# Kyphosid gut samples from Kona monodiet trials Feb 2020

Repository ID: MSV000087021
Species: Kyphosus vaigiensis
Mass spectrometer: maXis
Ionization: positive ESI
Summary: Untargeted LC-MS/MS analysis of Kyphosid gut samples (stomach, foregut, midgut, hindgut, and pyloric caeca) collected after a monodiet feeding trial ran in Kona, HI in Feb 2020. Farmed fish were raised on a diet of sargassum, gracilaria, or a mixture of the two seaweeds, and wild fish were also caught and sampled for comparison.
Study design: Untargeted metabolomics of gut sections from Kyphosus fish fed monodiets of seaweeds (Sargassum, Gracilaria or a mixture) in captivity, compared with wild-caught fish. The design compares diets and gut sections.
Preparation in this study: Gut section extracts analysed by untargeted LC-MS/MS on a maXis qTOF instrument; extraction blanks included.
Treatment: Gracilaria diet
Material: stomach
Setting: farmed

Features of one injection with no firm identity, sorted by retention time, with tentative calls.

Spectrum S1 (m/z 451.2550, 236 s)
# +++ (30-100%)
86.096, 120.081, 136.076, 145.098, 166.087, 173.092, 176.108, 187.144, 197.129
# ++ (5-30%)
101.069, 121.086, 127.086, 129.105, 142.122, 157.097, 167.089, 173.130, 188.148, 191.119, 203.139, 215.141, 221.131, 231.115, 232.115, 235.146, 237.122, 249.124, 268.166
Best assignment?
C22H35N4O6+; most likely C22H34N4O6 as [M+H]+. No structure assigned.
Peaks:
- 86.096 C5H12N+
- 120.081 C8H10N+
- 127.086 C6H11N2O+
- 136.076 C8H10NO+
- 142.122 C8H16NO+
- 145.098 C6H13N2O2+
- 157.097 C7H13N2O2+
- 173.092 C7H13N2O3+
- 176.108 C11H14NO+
- 187.144 C9H19N2O2+
- 197.129 C10H17N2O2+
- 203.139 C9H19N2O3+
- 215.141 C13H17N3+•
- 249.124 C13H17N2O3+
- 268.166 C13H22N3O3+
Structure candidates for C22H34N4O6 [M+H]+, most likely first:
- 14% CC(C)CC(N)C(=O)NC(C(=O)NC(C)C(=O)NC(Cc1ccccc1)C(=O)O)C(C)O (in silico)
- 7% CCC(C)C(N)C(=O)NC(C(=O)NC(C)C(=O)NC(Cc1ccccc1)C(=O)O)C(C)O (in silico)
- 79% something else

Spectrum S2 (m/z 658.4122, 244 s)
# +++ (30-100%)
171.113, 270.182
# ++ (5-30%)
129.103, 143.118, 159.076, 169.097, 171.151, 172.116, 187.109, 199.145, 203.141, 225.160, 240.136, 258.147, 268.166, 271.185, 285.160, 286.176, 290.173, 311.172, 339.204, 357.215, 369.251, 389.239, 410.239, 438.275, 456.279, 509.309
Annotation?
Fragments with one fitting formula: 159.076 C6H11N2O3+, 143.118 C7H15N2O+, 129.103 C6H13N2O+. No confident formula. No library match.

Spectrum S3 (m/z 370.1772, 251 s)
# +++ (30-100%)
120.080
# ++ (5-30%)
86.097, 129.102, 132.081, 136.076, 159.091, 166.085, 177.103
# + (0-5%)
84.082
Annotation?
Likely Phe-Gly-Phe, NC(Cc1ccccc1)C(=O)NCC(=O)NC(Cc1ccccc1)C(=O)O or a close isomer (C20H23N3O4, [M+H]+).
Peaks:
- 84.082 C5H10N+
- 86.097 C5H12N+
- 120.080 C8H10N+
- 129.102 C6H13N2O+
- 132.081 C9H10N+
- 136.076 C8H10NO+
- 159.091 C10H11N2+
- 166.085 C9H12NO2+
- 177.103 C10H13N2O+
Structure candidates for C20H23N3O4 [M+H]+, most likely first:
- 74% Phe-Gly-Phe, NC(Cc1ccccc1)C(=O)NCC(=O)NC(Cc1ccccc1)C(=O)O
- 26% something else

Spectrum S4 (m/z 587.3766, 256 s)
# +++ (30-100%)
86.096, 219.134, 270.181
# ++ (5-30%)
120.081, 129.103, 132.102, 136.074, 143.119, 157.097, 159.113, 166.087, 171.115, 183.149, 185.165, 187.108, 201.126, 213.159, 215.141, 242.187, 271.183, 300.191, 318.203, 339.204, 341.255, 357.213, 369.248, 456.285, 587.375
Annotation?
Fragments with one fitting formula: 143.119 C7H15N2O+, 120.081 C8H10N+, 86.096 C5H12N+. Tentative formulas, best first: C27H51N6O8+ 0.08. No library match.

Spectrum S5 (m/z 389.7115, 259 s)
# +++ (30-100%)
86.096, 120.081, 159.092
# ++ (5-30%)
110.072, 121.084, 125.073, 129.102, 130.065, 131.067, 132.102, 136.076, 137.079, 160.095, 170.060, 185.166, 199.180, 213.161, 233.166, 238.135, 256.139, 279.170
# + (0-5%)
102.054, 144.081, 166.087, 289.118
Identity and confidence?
Fragments with one fitting formula: 159.092 C10H11N2+, 136.076 C8H10NO+, 132.102 C6H14NO2+, 130.065 C9H8N+, 120.081 C8H10N+, 86.096 C5H12N+. No confident formula. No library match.

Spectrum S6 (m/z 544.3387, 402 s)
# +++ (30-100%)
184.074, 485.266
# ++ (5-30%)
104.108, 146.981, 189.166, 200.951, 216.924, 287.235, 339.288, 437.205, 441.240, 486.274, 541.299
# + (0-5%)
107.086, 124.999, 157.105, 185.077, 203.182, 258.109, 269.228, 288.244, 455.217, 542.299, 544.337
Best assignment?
The ion is C28H51NO7P+. A better scan would help confirm this.
